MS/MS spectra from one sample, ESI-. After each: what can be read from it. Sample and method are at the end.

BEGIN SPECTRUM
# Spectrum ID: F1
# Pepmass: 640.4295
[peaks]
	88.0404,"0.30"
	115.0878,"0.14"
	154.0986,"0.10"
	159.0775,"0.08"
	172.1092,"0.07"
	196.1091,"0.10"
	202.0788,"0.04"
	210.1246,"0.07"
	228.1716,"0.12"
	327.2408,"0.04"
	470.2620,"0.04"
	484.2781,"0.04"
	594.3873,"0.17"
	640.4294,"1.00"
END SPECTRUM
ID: Likely formula C32H59N5O8 ([M-H]-, ion C32H58N5O8-). Confidence 0.78.

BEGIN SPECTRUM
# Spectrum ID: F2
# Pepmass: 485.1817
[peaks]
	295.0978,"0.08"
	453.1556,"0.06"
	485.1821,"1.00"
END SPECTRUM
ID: The ion is C26H29O9-. Confidence 0.97.

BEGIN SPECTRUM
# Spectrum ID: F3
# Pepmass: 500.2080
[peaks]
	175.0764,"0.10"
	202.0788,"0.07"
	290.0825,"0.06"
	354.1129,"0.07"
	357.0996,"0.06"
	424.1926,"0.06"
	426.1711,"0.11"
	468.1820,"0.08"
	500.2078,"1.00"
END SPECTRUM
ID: Tentative composition C30H30NO6-. Confidence 0.68.

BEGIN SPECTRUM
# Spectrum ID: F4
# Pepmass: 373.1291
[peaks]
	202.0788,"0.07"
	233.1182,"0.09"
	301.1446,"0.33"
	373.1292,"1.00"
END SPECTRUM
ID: Likely formula C20H22O7 ([M-H]-, ion C20H21O7-). Confidence 0.78.
Chance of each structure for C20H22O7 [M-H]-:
Tinosporide, CC12CC(c3ccoc3)OC(=O)C1CCC1(C)C2C2OC(=O)C1(O)C1OC21, p=0.29
CC1CC(=O)C23COC4OC(C5=CC(=O)OC5=O)CC14C2CCCC31CO1, p=0.09
not listed, p=0.62

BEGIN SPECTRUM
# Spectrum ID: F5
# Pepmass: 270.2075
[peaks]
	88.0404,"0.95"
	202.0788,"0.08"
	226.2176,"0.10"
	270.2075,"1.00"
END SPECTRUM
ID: [M-H]- of C15H29NO3; a weak lead is N-Dodecanoyl-N-methylglycine, CCCCCCCCCCCC(=O)N(C)CC(=O)O or something close to it. Class: Carboxylic acids and derivatives. Confidence 0.52.
Chance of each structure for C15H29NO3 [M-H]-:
N-Dodecanoyl-N-methylglycine, CCCCCCCCCCCC(=O)N(C)CC(=O)O, p=0.48
2-(dodecanoylamino)propanoic acid, CCCCCCCCCCCC(=O)NC(C)C(=O)O, p=0.30
not listed, p=0.22

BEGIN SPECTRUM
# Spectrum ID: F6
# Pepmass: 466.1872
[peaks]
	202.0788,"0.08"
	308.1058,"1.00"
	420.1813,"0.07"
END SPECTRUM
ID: The ion is C26H28NO7-. Class: Benzopyrans. Confidence 0.96.

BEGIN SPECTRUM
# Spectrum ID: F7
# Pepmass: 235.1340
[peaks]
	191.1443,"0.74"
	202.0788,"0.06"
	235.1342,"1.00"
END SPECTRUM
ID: Likely formula C14H20O3 ([M-H]-, ion C14H19O3-). Confidence 0.93.

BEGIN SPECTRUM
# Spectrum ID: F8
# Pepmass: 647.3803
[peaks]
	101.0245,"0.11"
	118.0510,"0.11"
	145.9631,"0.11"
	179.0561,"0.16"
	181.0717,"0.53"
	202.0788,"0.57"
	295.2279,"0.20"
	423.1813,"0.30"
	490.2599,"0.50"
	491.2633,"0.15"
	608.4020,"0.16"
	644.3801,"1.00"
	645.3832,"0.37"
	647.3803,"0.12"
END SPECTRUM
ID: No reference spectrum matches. Formula: undetermined. Low-mass fragments fit 118.0510 C4H8NO3-, 101.0245 C4H5O3-.

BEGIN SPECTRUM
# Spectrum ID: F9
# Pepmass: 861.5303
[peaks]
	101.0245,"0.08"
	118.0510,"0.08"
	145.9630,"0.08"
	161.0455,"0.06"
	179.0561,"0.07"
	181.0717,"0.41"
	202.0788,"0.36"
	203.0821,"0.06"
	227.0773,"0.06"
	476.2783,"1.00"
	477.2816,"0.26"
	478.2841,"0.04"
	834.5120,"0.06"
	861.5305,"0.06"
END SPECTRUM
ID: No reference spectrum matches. Formula: undetermined. Low-mass fragments fit 161.0455 C6H9O5-, 118.0510 C4H8NO3-, 101.0245 C4H5O3-.

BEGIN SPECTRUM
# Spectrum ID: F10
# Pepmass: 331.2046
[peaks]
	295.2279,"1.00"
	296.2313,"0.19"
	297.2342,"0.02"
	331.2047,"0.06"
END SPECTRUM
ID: Likely formula C18H33ClO3 ([M-H]-, ion C18H32ClO3-). Confidence 0.80.

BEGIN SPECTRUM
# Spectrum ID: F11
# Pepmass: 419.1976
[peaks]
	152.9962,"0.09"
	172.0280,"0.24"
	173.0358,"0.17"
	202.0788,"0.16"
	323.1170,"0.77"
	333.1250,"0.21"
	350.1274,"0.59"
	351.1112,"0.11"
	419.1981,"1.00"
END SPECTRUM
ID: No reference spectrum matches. Candidate ion formulas, none certain: C25H27N2O4- (84% of fragment height). If right, neutral C25H28N2O4, [M-H]-. Assuming C25H27N2O4-: peaks explained: 333.1250 C20H17N2O3-, 173.0358 C9H5N2O2-.

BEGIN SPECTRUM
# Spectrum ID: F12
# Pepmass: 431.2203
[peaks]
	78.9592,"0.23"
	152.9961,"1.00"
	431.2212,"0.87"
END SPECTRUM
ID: Assigned ions: 152.9961 C3H6O5P-, 78.9592 O3P-. [M-H]- of LPA 18:3, C21H37O7P. Confidence 0.97.

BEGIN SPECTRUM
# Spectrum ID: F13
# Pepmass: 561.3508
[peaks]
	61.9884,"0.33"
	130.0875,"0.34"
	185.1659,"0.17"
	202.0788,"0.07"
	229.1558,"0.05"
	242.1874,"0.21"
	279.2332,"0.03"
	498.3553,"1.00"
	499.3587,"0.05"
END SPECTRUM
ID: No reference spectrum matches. Candidate ion formulas, none certain: C26H49N4O9- (95% of fragment height). Low-mass fragments fit 130.0875 C6H12NO2-.

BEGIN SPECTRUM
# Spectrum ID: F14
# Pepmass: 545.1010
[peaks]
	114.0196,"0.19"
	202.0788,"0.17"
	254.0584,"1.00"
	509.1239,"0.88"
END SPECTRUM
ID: Tentative composition C30H22ClO8-. Confidence 0.62.
Chance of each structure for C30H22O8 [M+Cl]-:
Emodin bianthrone, Cc1cc(O)c2c(c1)C(C1c3cc(C)cc(O)c3C(=O)c3c(O)cc(O)cc31)c1cc(O)cc(O)c1C2=O, p=0.26
Palmidin A, Cc1cc(O)c2c(c1)C(C1c3cccc(O)c3C(=O)c3c(O)cc(CO)cc31)c1cc(O)cc(O)c1C2=O, p=0.04
not listed, p=0.70

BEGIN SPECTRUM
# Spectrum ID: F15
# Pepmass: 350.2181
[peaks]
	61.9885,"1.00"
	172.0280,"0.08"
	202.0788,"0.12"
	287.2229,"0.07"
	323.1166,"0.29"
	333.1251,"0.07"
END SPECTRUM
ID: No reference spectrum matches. Candidate ion formulas, none certain: C16H32NO7- (47% of fragment height).

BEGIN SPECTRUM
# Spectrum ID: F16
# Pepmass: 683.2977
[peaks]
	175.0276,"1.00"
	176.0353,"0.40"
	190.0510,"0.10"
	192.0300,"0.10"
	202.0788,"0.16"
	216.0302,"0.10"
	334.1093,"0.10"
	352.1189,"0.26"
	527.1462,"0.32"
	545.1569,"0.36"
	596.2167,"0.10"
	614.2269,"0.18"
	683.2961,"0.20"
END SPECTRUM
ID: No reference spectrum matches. Candidate ion formulas, none certain: C39H43N2O9- (100% of fragment height).

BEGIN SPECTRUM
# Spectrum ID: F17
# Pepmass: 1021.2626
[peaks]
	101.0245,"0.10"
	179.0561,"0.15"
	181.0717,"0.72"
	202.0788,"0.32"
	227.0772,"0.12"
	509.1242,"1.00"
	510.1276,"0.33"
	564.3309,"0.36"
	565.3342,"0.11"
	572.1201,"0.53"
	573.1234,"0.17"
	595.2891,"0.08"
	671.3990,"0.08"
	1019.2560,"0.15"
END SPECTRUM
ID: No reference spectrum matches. Formula: undetermined. Low-mass fragments fit 101.0245 C4H5O3-.

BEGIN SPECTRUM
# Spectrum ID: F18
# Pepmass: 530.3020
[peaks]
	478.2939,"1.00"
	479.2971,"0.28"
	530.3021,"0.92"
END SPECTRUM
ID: The ion is C24H50ClNO7P-. This scan alone may not settle the call.

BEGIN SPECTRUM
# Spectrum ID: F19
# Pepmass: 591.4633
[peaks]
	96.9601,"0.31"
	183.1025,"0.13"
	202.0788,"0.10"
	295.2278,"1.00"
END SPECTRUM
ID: Fragment formulas: 295.2278 C18H31O3-, 183.1025 C10H15O3-. Tentative composition C36H63O6-. Confidence 0.73.

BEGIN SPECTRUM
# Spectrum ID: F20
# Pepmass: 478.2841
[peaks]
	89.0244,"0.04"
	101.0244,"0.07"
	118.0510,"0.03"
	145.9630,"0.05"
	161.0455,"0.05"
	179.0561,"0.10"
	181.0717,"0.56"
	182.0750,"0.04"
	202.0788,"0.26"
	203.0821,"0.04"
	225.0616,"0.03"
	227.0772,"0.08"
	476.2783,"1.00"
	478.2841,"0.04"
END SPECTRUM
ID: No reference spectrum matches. Formula: undetermined. Low-mass fragments fit 161.0455 C6H9O5-, 101.0244 C4H5O3-.

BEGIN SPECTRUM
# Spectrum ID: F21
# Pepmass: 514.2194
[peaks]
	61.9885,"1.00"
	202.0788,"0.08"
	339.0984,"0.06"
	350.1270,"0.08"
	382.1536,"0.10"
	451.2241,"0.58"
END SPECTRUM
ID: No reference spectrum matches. Candidate ion formulas, none certain: C26H32N3O8- (100% of fragment height).

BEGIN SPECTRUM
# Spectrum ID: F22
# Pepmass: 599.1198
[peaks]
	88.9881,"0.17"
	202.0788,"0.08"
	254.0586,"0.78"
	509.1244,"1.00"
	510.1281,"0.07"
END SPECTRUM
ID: Assigned ions: 509.1244 C30H21O8-, 88.9881 C2HO4-. Likely formula C31H22O10 ([M+HCOO]-, ion C32H23O12-). Class: Anthracenes. Confidence 0.72.
Chance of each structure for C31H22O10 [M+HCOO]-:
Cc1cc(O)c2c(c1)C(C1c3cc(O)cc(O)c3C(=O)c3c1cc(C)c(C(=O)O)c3O)c1cc(O)cc(O)c1C2=O, p=0.07
COc1cc(O)c2c(c1)C(C1c3cc(C)cc(O)c3C(=O)c3c(O)cc(O)cc31)c1cc(C(=O)O)cc(O)c1C2=O (in silico), p=0.03
not listed, p=0.90

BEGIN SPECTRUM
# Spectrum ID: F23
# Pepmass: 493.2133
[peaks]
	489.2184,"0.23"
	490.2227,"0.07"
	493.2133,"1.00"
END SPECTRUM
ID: The ion is C31H29N2O4-. This scan alone may not settle the call.

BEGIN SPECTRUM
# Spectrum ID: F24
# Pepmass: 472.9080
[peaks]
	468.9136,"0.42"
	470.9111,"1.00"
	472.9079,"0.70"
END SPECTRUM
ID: Likely inorganic or metal-containing ion. This scan alone may not settle the call. Confidence 0.78.

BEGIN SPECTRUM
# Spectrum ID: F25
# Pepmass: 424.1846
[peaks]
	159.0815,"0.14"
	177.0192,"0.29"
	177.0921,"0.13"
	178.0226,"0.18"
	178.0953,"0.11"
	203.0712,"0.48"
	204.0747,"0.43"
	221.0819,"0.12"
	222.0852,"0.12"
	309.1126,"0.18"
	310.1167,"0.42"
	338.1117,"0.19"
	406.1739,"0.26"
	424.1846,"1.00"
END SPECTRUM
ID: The ion is C25H27O6-. What was isolated is the M+1 isotope of that ion.

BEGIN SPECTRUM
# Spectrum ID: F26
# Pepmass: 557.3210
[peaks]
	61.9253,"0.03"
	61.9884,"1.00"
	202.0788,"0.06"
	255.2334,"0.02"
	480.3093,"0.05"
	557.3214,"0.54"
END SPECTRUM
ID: The ion is C26H52ClNO7P-. Class: Glycerophospholipids. What was isolated is the M+1 isotope of that ion. Confidence 0.96.

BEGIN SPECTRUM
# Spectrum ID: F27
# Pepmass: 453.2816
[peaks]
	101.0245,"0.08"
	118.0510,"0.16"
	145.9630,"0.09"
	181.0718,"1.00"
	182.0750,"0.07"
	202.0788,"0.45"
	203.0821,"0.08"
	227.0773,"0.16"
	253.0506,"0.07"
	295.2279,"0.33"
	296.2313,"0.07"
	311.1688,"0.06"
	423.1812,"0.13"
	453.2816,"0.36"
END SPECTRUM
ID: Tentative composition C21H43NO7P-. What was isolated is the M+1 isotope of that ion.

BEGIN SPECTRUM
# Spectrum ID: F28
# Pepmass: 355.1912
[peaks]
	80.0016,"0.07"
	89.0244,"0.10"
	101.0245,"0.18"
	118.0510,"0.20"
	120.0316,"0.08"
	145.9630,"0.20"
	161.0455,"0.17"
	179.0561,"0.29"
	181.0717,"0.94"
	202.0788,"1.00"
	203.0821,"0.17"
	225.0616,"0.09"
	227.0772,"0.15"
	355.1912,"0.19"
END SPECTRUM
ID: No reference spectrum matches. Formula: undetermined. Low-mass fragments fit 118.0510 C4H8NO3-, 101.0245 C4H5O3-, 89.0244 C3H5O3-.

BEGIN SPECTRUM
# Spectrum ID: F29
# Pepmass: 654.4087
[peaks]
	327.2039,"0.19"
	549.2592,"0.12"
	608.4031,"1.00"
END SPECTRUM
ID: Peaks explained: 608.4031 C31H54N5O7-, 327.2039 C15H27N4O4-. Tentative composition C32H56N5O9-. Confidence 0.89.
